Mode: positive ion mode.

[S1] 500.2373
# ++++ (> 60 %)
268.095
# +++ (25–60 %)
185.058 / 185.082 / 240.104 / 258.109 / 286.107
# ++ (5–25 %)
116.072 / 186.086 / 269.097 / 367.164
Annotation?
Small ions: 116.072 C5H10NO2+. Elutes at 2.4 min.

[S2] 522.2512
# ++++ (> 60 %)
213.127 / 264.127 [C14H18NO4+] / 343.170 / 486.230 [C25H32N3O7+ (2 H2O lost)]
# +++ (25–60 %)
228.105 [C14H14NO2+] / 246.116 [C14H16NO3+] / 295.148 / 438.207 [C24H28N3O5+ (CH8O4 lost)]
# ++ (5–25 %)
325.160 / 344.174
Best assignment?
Ion C25H36N3O9+, likely [M+H]+ of C25H35N3O9; structure open. Class: Carboxylic acids and derivatives. A better scan would help confirm this. Elutes at 3.0 min.
Possible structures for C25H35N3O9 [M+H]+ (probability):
- O=C(CNC(Cc1ccccc1)C(=O)N1CCCC1C(=O)N1CCCC1C(=O)O)C(O)C(O)C(O)CO (in silico), p=12%
- O=C(O)C1CCCN1C(=O)C1CCCN1C(=O)C(Cc1ccccc1)NCC1(O)OC(CO)C(O)C1O (in silico), p=3%
- other, p=85%

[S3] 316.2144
# ++++ (> 60 %)
102.093 [C5H12NO+] / 149.062 [C9H9O2+]
# +++ (25–60 %)
105.036 [C7H5O+]
# ++ (5–25 %)
81.072 [C6H9+] / 115.041 [C5H7O3+] / 123.118 [C9H15+] / 128.109 [C7H14NO+] / 150.065 / 316.215 [C16H30NO5+ precursor]
# + (≤ 5 %)
84.084
What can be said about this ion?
Ion C16H30NO5+, likely [M+H]+ of C16H29NO5; structure open. Class: Fatty Acyls. Elutes at 2.4 min.
Possible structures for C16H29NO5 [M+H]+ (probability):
- COC(=O)CCC(=O)OCCN1C(C)(C)CC(O)CC1(C)C, p=21%
- COC(=O)CCC(=O)OC1CC(C)(C)N(CCO)C(C)(C)C1 (in silico), p=6%
- other, p=73%

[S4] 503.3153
# ++++ (> 60 %)
89.062 [C4H9O2+] / 133.089 [C6H13O3+]
# ++ (5–25 %)
116.074 / 177.116 / 181.053 [C9H9O4+] / 213.127 [C15H17O+] / 247.101 [C14H15O4+] / 257.108 / 261.120 / 265.113
Best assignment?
Likely undecaethylene glycol, OCCOCCOCCOCCOCCOCCOCCOCCOCCOCCOCCO (C22H46O12, [M+H]+). Class: Organooxygen compounds. A better scan would help confirm this. Elutes at 3.2 min.
Possible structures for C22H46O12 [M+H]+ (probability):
- undecaethylene glycol, OCCOCCOCCOCCOCCOCCOCCOCCOCCOCCOCCO, p=77%
- other, p=23%

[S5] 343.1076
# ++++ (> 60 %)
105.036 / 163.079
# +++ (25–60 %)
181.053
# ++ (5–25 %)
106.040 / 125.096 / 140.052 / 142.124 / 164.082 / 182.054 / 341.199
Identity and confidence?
Ion formula probably C15H19O9+. A better scan would help confirm this. Much of the strong signal is not assigned to this ion. Elutes at 3.2 min.

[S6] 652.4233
# ++++ (> 60 %)
89.063 / 133.089 / 337.112
# +++ (25–60 %)
177.116
# ++ (5–25 %)
87.047 / 134.093 / 221.143 / 338.115 / 635.395 [C28H59O15+ (NH3 lost)] / 652.425
Identity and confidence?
Ion formula probably C28H62NO15+. A better scan would help confirm this. Elutes at 3.5 min.

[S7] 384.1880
# ++++ (> 60 %)
95.087 [C7H11+] / 123.082 [C8H11O+] / 199.151 / 207.141 / 251.181 / 286.221 [C19H28NO+ (H2O4S lost)] / 384.187 [C19H30NO5S+ precursor]
# +++ (25–60 %)
149.099 / 157.105 [C9H17S+] / 269.194 [C16H29OS+]
What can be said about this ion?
Ion C19H30NO5S+, likely [M+H]+ of C19H29NO5S; structure open. Class: Steroids and steroid derivatives. A better scan would help confirm this. Elutes at 2.7 min.

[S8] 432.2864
# ++++ (> 60 %)
89.062 / 133.089
# +++ (25–60 %)
177.115 [C8H17O4+]
# ++ (5–25 %)
85.032 / 87.046 [C4H7O2+] / 134.093 / 231.060 / 249.074 / 251.131 / 415.260 [C18H39O10+ (NH3 lost)]
Annotation?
The ion is C18H42NO10+. Class: Organooxygen compounds. Elutes at 3.0 min.

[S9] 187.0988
# ++++ (> 60 %)
95.088 [C7H11+ (C2H4O4 lost)]
# +++ (25–60 %)
79.056 [C6H7+] / 81.073 / 105.072 [C8H9+ (CH6O4 lost)] / 123.082 [C8H11O+ (CH2O2 + H2O lost)]
# ++ (5–25 %)
95.051 [C6H7O+ (C3H8O3 lost)] / 109.068 / 125.060 [C7H9O2+ (C2H6O2 lost)]
Best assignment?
Ion C9H15O4+, likely [M+H]+ of C9H14O4; structure open. A better scan would help confirm this. Elutes at 2.7 min.

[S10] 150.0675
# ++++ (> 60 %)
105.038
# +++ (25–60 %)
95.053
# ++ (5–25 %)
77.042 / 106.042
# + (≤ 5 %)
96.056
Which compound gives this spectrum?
Ion C7H8N3O+, likely [M+H]+ of C7H7N3O; structure open. Much of the strong signal is not assigned to this ion. Elutes at 3.7 min.

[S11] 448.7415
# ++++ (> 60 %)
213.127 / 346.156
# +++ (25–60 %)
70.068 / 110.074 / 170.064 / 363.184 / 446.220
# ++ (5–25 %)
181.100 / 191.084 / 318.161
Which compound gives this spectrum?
Unassigned. Elutes at 2.9 min.

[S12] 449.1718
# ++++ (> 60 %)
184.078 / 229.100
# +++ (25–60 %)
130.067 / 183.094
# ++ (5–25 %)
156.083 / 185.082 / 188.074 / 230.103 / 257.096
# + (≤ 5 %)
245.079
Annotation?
Ranked ion formulas (unconfirmed): C17H29N4O8S+, score 0.44; C25H25N2O6+, score 0.24; C20H25N4O8+, score 0.13. Elutes at 2.7 min.

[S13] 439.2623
# ++++ (> 60 %)
116.073 [C5H10NO2+]
# +++ (25–60 %)
197.132
# ++ (5–25 %)
70.069 / 72.084 / 86.100 / 117.077 / 129.068 [C5H9N2O2+] / 215.143 / 225.128 [C16H17O+]
# + (≤ 5 %)
198.135
Best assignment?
Ion C21H35N4O6+, likely [M+H]+ of C21H34N4O6; structure open. A better scan would help confirm this. Elutes at 3.4 min.

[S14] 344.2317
# ++++ (> 60 %)
89.062 [C4H9O2+] / 105.035 [C7H5O+] / 133.088 [C6H13O3+] / 163.078 [C10H11O2+]
# +++ (25–60 %)
177.114 [C8H17O4+]
# ++ (5–25 %)
106.042 / 164.079 / 226.137 / 272.142 / 327.204 [C14H31O8+ (NH3 lost)]
Which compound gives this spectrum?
Likely heptaethylene glycol, OCCOCCOCCOCCOCCOCCOCCO (C14H30O8, [M+NH4]+). Class: Organooxygen compounds. Elutes at 2.6 min.
Possible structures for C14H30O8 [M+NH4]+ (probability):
- heptaethylene glycol, OCCOCCOCCOCCOCCOCCOCCO, p=87%
- other, p=13%

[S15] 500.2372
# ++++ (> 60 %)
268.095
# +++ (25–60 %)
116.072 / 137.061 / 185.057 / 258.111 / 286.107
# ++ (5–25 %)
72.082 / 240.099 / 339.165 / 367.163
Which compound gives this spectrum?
Small ions: 116.072 C5H10NO2+, 72.082 C4H10N+. Elutes at 2.2 min.

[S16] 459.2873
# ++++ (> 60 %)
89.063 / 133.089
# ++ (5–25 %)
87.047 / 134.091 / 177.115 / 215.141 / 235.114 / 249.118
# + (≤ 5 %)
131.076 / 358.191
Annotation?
Ion formula probably C20H43O11+. A better scan would help confirm this. Much of the strong signal is not assigned to this ion. Elutes at 3.1 min.

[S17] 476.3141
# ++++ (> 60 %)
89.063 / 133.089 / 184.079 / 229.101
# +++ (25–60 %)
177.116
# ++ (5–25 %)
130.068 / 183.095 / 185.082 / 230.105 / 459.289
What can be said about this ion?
Ion formula probably C20H46NO11+. Elutes at 3.1 min.

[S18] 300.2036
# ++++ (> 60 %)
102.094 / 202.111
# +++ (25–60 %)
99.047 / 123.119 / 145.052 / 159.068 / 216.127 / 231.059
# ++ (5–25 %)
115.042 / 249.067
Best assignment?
Small ions: 123.119 C9H15+. Elutes at 3.0 min.

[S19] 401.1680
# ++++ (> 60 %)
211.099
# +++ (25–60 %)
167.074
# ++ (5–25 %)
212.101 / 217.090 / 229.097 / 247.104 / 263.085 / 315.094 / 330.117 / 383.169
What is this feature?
Ranked ion formulas (unconfirmed): C20H25N4O3S+, score 0.12. Elutes at 3.5 min.

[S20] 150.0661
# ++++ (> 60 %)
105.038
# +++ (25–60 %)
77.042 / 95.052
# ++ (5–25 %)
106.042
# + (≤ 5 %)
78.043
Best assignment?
Ion formula probably C7H8N3O+. A better scan would help confirm this. Much of the strong signal is not assigned to this ion. Elutes at 2.8 min.

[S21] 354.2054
# ++++ (> 60 %)
221.167 [C13H21N2O+]
# +++ (25–60 %)
178.125 [C11H16NO+]
# ++ (5–25 %)
108.082 [C7H10N+] / 136.077 [C8H10NO+] / 153.104 [C8H13N2O+] / 179.128 / 222.171 / 354.204 [C17H28N3O5+ precursor]
# + (≤ 5 %)
198.077 [C9H12NO4+] / 249.161
Annotation?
Ion formula probably C17H28N3O5+. Elutes at 2.5 min.

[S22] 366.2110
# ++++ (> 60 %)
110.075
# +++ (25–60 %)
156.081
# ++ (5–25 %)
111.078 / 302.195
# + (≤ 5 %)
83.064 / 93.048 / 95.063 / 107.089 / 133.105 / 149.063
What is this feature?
Losses from the precursor: CH2O2 + H2O to 302.195. Ranked ion formulas (unconfirmed): C20H32NO3S+, score 0.65. Top candidate: [M+H]+ of C20H31NO3S. If C20H32NO3S+: fragments: 302.195 C19H28NS+, 156.081 C11H10N+, 133.105 C7H17S+. Elutes at 4.0 min.

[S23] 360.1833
# ++++ (> 60 %)
105.036 [C7H5O+] / 163.077 [C10H11O2+] / 181.051 [C9H9O4+]
# ++ (5–25 %)
106.037 / 153.054 [C8H9O3+] / 156.081 [C11H10N+] / 164.082 / 182.054
# + (≤ 5 %)
183.093 / 185.083
Annotation?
[M+NH4]+ of C20H22O5; best candidate, uncertain: Di(propylene glycol) dibenzoate, CC(COCC(C)OC(=O)c1ccccc1)OC(=O)c1ccccc1. Class: Benzene and substituted derivatives. Elutes at 2.3 min.
Possible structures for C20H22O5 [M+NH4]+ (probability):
- Di(propylene glycol) dibenzoate, CC(COCC(C)OC(=O)c1ccccc1)OC(=O)c1ccccc1, p=58%
- 2-(2-benzoyloxypropoxy)propyl benzoate, CC(COC(=O)c1ccccc1)OCC(C)OC(=O)c1ccccc1, p=14%
- 2-(1-benzoyloxypropan-2-yloxy)propyl benzoate, CC(COC(=O)c1ccccc1)OC(C)COC(=O)c1ccccc1, p=6%
- 3-(3-benzoyloxypropoxy)propyl benzoate, O=C(OCCCOCCCOC(=O)c1ccccc1)c1ccccc1, p=4%
- other, p=18%

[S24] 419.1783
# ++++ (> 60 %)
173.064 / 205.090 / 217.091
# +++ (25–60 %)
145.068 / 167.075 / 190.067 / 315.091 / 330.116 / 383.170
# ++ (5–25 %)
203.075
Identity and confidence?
Ranked ion formulas (unconfirmed): C20H27N4O4S+, score 0.11. Elutes at 3.5 min.

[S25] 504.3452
# ++++ (> 60 %)
133.089 [C6H13O3+]
# +++ (25–60 %)
89.063 / 177.116 / 459.287 [C20H43O11+ (C2H7N lost)] / 504.344 [C22H50NO11+ precursor]
# ++ (5–25 %)
131.052 [C9H7O+] / 134.093 / 181.053 / 221.140 [C10H21O5+] / 460.288
What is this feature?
The ion is C22H50NO11+. Class: Organooxygen compounds. A better scan would help confirm this. Elutes at 3.1 min.

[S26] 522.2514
# ++++ (> 60 %)
213.127 / 264.127 [C14H18NO4+] / 343.171 / 486.232 [C25H32N3O7+ (2 H2O lost)]
# +++ (25–60 %)
228.106 [C14H14NO2+] / 246.116 [C14H16NO3+] / 295.148 / 344.174 / 438.209 [C24H28N3O5+ (CH8O4 lost)]
# ++ (5–25 %)
325.160
Identity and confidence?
Ion C25H36N3O9+, likely [M+H]+ of C25H35N3O9; structure open. Class: Carboxylic acids and derivatives. A better scan would help confirm this. Elutes at 3.0 min.
Possible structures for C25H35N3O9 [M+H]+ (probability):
- O=C(CNC(Cc1ccccc1)C(=O)N1CCCC1C(=O)N1CCCC1C(=O)O)C(O)C(O)C(O)CO (in silico), p=12%
- O=C(O)C1CCCN1C(=O)C1CCCN1C(=O)C(Cc1ccccc1)NCC1(O)OC(CO)C(O)C1O (in silico), p=3%
- other, p=85%

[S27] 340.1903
# ++++ (> 60 %)
105.036 [C7H5O+] / 163.078 [C10H11O2+] / 181.052 [C9H9O4+] / 181.099 [C9H13N2O2+]
# ++ (5–25 %)
70.070 / 84.047 [C4H6NO+] / 86.098 [C5H12N+] / 140.049 / 209.094 [C10H13N2O3+] / 338.116
Identity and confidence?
Ion C16H26N3O5+, likely [M+H]+ of C16H25N3O5; structure open. Elutes at 2.9 min.
Possible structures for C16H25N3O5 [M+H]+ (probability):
- CC(C)CC(NC(=O)C1CCCN1C(=O)C1CCC(=O)N1)C(=O)O (in silico), p=6%
- CCC(C)C(NC(=O)C1CCCN1C(=O)C1CCC(=O)N1)C(=O)O (in silico), p=5%
- other, p=89%

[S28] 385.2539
# ++++ (> 60 %)
175.124 [C11H15N2+] / 385.254
# +++ (25–60 %)
116.074 / 158.097 [C11H12N+]
# ++ (5–25 %)
70.069 / 112.090 / 115.090 / 130.102 / 290.216 / 383.270
What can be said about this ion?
Ion formula probably C17H33N6O4+. A better scan would help confirm this. Elutes at 4.1 min.

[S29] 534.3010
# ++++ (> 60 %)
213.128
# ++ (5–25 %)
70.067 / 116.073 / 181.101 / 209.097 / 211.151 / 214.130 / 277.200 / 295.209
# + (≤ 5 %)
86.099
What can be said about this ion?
Small ions: 116.073 C5H10NO2+, 70.067 C4H8N+. Elutes at 3.4 min.

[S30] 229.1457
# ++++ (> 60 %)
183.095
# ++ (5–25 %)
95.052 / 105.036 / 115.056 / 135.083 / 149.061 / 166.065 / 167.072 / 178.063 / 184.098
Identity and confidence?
Ion formula probably C12H21O4+. This ion alone may not settle the call. Much of the strong signal is not assigned to this ion. Elutes at 2.5 min.

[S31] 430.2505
# ++++ (> 60 %)
216.127 [C10H18NO4+]
# +++ (25–60 %)
159.069
# ++ (5–25 %)
99.047 / 102.095 / 115.042 [C5H7O3+] / 123.120 / 217.131 / 242.142 [C12H20NO4+] / 430.249 [C21H36NO8+ precursor]
# + (≤ 5 %)
176.096
Which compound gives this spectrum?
Likely COC(=O)CCC(=O)OCCN1C(C)(C)CC(OC(=O)CCC(=O)OC)CC1(C)C (C21H35NO8, [M+H]+). Class: Carboxylic acids and derivatives. Elutes at 3.4 min.
Possible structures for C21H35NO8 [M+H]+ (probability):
- COC(=O)CCC(=O)OCCN1C(C)(C)CC(OC(=O)CCC(=O)OC)CC1(C)C, p=78%
- other, p=22%

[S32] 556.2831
# ++++ (> 60 %)
556.283 [C26H39N5NaO7+ precursor]
# ++ (5–25 %)
213.126 / 459.230 / 460.235
# + (≤ 5 %)
181.053 / 235.110 / 316.167 / 344.160 / 362.175 / 528.286 [C25H39N5NaO6+ (CO lost)]
Identity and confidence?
Ion C26H39N5NaO7+, likely [M+Na]+ of C26H39N5O7; structure open. Elutes at 3.2 min.

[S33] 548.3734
# ++++ (> 60 %)
213.128 [C15H17O+] / 337.112
# +++ (25–60 %)
133.089 / 307.158
# ++ (5–25 %)
89.062 / 177.116 / 214.129 / 233.086 / 265.146 [C15H21O4+] / 503.315 [C22H47O12+ (C2H7N lost)]
What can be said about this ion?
Ion formula probably C24H54NO12+. A better scan would help confirm this. Elutes at 3.2 min.

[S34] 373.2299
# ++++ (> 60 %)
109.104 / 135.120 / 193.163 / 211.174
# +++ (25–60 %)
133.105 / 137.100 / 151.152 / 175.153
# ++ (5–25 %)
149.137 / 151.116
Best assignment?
Losses from the precursor: C6H10O5 to 211.174, C6H12O6 to 193.163. Elutes at 3.6 min.

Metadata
Sample origin: Homo sapiens
MS platform: maXis
Preparation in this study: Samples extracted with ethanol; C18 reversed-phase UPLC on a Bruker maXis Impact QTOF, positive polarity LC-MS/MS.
Clinical group: healthy late preterm infant
Method: C18 RP-UPLC maXis Impact positive mode
Material: feces
Keywords: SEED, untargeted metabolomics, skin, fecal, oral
